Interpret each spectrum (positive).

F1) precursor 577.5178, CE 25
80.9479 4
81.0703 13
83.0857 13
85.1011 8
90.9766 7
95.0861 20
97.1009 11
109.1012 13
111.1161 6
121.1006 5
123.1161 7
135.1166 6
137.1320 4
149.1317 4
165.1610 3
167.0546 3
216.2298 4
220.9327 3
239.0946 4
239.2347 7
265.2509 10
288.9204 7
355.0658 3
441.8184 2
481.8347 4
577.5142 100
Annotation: Candidate ion formulas, none certain: C37H69O4+ 0.83. If C37H69O4+: fragment formulas: 149.1317 C11H17+, 137.1320 C10H17+, 135.1166 C10H15+, 123.1161 C9H15+, 121.1006 C9H13+, 111.1161 C8H15+, 109.1012 C8H13+, 97.1009 C7H13+, 95.0861 C7H11+, 85.1011 C6H13+, 83.0857 C6H11+, 81.0703 C6H9+. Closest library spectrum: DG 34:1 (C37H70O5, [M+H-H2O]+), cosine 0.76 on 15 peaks; too weak to name it. RT = 41 s

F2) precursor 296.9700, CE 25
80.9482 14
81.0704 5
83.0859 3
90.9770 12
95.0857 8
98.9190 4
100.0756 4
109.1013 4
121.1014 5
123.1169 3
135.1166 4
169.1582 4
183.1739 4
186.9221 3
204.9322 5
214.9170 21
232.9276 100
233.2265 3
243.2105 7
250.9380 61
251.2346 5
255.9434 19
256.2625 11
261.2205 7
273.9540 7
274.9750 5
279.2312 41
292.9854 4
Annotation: Fragments with one fitting formula: 95.0857 C7H11+, 81.0704 C6H9+. RT = 41 s

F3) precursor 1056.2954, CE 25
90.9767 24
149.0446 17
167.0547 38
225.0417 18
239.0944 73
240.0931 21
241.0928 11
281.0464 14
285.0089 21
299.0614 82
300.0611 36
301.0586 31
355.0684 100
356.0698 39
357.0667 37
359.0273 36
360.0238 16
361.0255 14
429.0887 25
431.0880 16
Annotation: Likely siloxane background ion. (p = 0.95). RT = 42 s

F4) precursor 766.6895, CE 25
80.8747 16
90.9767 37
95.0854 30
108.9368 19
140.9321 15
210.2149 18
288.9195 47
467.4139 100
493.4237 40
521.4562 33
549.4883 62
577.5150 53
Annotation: Ion formula C47H92NO6+; adduct and structure open. This scan alone may not settle the call. RT = 42 s

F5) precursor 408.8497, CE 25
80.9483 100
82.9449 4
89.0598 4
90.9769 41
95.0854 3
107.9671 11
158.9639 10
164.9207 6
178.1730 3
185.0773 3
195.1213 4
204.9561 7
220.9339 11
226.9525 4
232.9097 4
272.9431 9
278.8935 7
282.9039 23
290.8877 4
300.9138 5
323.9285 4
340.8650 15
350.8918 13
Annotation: Likely inorganic or metal-containing ion. (p = 0.80). RT = 43 s

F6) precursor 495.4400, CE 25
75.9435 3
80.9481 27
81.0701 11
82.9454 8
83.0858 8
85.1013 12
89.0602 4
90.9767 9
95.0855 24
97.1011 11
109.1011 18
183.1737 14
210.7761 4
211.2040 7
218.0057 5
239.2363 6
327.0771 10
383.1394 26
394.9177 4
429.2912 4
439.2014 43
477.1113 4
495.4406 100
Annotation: Ion formula probably C31H59O4+. This spectrum alone may not be enough to confirm it. RT = 45 s

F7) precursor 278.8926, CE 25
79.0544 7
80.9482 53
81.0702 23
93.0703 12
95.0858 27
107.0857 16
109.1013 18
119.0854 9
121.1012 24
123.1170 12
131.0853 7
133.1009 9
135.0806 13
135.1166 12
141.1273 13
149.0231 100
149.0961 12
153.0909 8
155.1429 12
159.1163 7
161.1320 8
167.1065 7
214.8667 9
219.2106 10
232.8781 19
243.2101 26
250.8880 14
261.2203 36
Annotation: Not annotated. The spectrum may be mixed. RT = 46 s

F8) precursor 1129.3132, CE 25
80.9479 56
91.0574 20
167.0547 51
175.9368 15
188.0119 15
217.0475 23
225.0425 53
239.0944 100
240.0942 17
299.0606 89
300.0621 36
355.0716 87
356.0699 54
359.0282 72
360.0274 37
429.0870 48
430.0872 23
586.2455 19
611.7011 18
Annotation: Likely siloxane background ion. (p = 0.95). RT = 46 s

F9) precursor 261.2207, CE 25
80.9481 19
82.9453 26
93.0700 7 C7H9+ (loss of C11H20O)
95.0856 9 C7H11+ (loss of C11H18O)
107.0865 7 C8H11+ (loss of C10H18O)
119.0853 4 C9H11+ (loss of C9H18O)
121.1014 11 C9H13+ (loss of C9H16O)
123.1164 4 C9H15+ (loss of C9H14O)
131.0854 4 C10H11+ (loss of C8H18O)
133.1013 6 C10H13+ (loss of C8H16O)
135.0806 4 C9H11O+ (loss of C9H18)
135.1169 9 C10H15+ (loss of C8H14O)
141.9575 4
147.1168 7 C11H15+ (loss of C7H14O)
149.0963 7 C10H13O+ (loss of C8H16)
149.1320 6 C11H17+ (loss of C7H12O)
151.0747 5
161.1317 6 C12H17+ (loss of C6H12O)
164.9296 4
173.1320 5 C13H17+ (loss of C5H12O)
187.1485 5 C14H19+ (loss of C4H10O)
201.1635 4 C15H21+ (loss of C3H8O)
214.9034 8
232.9144 4
237.9117 4
243.1741 6
243.2107 25 C18H27+ (loss of H2O)
261.2214 100 C18H29O+ precursor
Annotation: Ion formula C18H29O+; adduct and structure open. May be an in-source fragment. (p = 1.00). RT = 46 s

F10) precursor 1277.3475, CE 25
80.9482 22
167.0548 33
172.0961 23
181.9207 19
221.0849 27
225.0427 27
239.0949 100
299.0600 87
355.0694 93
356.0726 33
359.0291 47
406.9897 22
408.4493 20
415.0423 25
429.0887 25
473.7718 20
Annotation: Likely siloxane background ion. (p = 0.95). RT = 46 s

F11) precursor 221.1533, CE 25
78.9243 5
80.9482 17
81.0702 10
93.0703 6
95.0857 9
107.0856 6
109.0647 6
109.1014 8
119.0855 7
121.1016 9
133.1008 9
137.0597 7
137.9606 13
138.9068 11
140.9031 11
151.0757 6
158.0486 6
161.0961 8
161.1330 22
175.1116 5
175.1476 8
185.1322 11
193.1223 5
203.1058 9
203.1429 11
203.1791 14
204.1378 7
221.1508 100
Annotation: Mass differences fit H2O to 203.1429, 2 H2O to 185.1322, CH2O2 to 175.1476, C2H4O2 to 161.1330. Fragments with one fitting formula: 161.1330 C12H17+, 151.0757 C9H11O2+, 133.1008 C10H13+, 121.1016 C9H13+, 119.0855 C9H11+, 109.1014 C8H13+, 109.0647 C7H9O+, 107.0856 C8H11+, 95.0857 C7H11+, 93.0703 C7H9+, 81.0702 C6H9+. The spectrum may be mixed. RT = 46 s

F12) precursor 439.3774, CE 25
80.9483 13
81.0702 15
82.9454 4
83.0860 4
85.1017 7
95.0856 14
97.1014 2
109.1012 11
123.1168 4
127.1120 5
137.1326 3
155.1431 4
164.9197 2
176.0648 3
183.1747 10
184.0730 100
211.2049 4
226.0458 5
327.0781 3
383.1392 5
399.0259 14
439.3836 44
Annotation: Fragments with one fitting formula: 109.1012 C8H13+, 95.0856 C7H11+, 85.1017 C6H13+, 81.0702 C6H9+. RT = 47 s

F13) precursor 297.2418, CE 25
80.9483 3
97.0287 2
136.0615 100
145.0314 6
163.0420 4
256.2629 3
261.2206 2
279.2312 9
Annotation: Ion formula C18H33O3+; adduct and structure open. This scan alone may not settle the call. Some main peaks are unassigned, so the spectrum may be mixed. RT = 48 s

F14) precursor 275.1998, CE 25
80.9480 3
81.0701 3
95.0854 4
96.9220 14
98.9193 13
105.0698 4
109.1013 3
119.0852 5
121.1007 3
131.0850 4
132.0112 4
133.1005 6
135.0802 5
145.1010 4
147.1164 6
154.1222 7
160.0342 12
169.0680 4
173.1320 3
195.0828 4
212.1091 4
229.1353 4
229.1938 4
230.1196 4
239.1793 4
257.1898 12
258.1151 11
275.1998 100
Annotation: Mass differences fit H2O to 257.1898, 2 H2O to 239.1793. Fragments with one fitting formula: 145.1010 C11H13+, 135.0802 C9H11O+, 121.1007 C9H13+, 119.0852 C9H11+, 109.1013 C8H13+, 105.0698 C8H9+, 95.0854 C7H11+, 81.0701 C6H9+. RT = 48 s

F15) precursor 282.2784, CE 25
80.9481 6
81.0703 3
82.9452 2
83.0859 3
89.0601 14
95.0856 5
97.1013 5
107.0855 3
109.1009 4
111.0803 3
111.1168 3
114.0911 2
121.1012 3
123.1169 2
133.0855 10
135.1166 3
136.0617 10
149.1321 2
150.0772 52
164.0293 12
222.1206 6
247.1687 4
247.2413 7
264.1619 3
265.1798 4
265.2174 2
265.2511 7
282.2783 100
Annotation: Ion formula C18H36NO+; adduct and structure open. This scan alone may not settle the call. RT = 48 s

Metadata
Organism or sample type: Homo sapiens
MS platform: ABI Sciex 6600 TripleTOF
Strain: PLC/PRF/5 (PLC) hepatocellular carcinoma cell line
Genotype: circLARP2 knockout
Material: Cultured cells
Sample: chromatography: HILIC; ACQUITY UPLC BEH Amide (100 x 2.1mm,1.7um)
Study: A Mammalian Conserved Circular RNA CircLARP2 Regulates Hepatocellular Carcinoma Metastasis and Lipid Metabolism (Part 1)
